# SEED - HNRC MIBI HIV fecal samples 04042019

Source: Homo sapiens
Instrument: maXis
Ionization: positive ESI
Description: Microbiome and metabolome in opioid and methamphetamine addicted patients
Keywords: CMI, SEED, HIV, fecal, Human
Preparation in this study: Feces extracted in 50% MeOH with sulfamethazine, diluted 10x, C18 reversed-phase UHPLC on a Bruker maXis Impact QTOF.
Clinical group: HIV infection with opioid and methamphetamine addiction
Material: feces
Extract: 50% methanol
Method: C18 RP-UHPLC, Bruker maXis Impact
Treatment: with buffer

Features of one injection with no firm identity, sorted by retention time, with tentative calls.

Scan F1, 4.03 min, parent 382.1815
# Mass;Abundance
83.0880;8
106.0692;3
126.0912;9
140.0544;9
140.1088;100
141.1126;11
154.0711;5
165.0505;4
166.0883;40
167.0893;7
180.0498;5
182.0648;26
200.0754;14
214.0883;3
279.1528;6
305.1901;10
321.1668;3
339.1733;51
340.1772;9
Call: Formula candidates: C18H28N3O4S+, score 0.16.

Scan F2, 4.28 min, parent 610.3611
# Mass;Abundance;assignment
86.0990;5;
102.0597;4;
110.0699;4;
129.1052;9;
136.0807;4;
159.0946;4;
168.1040;28;C9H14NO2+
172.1188;4;
187.0709;4;
191.1227;3;
197.1320;4;C15H17+
257.0775;4;C10H13N2O6+
270.1284;4;
293.1801;5;C18H21N4+
301.1546;5;
315.1273;4;
317.1503;4;
318.1833;22;C17H24N3O3+
344.1734;6;C17H22N5O3+
485.2777;4;C26H37N4O5+ (C7H11NO lost)
608.3444;5;
610.3613;100;C33H48N5O6+ precursor
Call: Best ion formula, uncertain: C33H48N5O6+. Another ion of the same compound would help confirm this.

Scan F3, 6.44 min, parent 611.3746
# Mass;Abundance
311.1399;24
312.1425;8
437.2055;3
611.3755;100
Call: Likely formula C31H56O10 ([M+Na]+, ion C31H56NaO10+). Another ion of the same compound would help confirm this.
